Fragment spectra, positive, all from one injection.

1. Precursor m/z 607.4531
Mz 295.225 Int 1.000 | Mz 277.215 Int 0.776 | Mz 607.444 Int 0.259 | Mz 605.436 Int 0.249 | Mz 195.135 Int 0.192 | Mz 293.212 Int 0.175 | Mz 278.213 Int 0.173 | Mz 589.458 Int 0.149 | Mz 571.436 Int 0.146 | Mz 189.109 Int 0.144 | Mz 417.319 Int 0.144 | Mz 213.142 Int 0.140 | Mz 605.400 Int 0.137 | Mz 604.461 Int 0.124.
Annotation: Losses from the precursor: 2 H2O to 571.436. RT 7.1 min.

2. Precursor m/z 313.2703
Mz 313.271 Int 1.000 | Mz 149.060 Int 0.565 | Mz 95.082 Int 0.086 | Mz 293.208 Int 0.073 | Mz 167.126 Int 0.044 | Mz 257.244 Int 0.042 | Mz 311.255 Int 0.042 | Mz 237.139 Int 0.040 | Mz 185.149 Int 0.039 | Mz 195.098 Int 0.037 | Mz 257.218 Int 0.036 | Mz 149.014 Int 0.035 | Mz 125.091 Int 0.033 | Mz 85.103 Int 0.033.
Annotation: Ion formula C19H37O3+; adduct and structure open. This scan alone may not settle the call. RT 7.2 min.

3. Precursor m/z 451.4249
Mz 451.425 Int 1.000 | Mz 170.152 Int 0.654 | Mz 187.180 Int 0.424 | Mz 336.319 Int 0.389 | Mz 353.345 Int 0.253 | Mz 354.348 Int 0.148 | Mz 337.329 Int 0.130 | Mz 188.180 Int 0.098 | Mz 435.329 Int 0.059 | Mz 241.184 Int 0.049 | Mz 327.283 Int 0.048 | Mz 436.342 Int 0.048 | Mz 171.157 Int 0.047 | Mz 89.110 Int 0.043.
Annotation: Ion formula probably C28H55N2O2+. RT 7.8 min.
Ranked candidates for C28H54N2O2 [M+H]+: N-[2-(octylamino)-2-oxoethyl]octadec-9-enamide, CCCCCCCCC=CCCCCCCCC(=O)NCC(=O)NCCCCCCCC (44%) | not listed (56%)
Assigned peaks: 170.152: C10H20NO+ | 187.180: C10H23N2O+ | 353.345: C23H45O2+ (loss of C5H10N2) | 451.425: C28H55N2O2+ (precursor)

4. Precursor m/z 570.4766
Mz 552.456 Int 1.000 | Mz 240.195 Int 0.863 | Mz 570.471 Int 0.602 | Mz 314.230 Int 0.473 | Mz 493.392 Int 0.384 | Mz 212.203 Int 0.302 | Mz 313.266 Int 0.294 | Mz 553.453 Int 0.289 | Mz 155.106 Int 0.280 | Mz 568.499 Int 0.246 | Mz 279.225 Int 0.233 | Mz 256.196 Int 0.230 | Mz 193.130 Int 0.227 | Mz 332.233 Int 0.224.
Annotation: Ion formula probably C33H64NO6+. This scan alone may not settle the call. RT 8.3 min.

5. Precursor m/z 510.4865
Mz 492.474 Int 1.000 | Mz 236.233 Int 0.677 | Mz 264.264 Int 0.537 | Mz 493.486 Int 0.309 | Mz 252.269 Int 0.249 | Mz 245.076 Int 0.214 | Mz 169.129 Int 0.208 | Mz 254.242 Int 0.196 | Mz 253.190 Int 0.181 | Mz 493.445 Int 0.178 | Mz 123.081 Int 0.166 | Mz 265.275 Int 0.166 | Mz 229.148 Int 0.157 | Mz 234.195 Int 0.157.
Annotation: Likely the lipid Cer 32:1;O2 (C32H63NO3, [M+H]+). Much of the strong signal is not assigned to this ion. RT 9.3 min.

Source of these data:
Source: Homo sapiens
Acquired on: maXis
Study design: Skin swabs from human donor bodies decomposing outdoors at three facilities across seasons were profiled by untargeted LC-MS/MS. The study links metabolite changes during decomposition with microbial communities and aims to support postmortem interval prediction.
This injection: material: skin swab; extract: 80% methanol; clinical group: deceased; method: reverse phase C18, positive ESI, maXis II; treatment: decomposition of donor body outdoors
Dataset: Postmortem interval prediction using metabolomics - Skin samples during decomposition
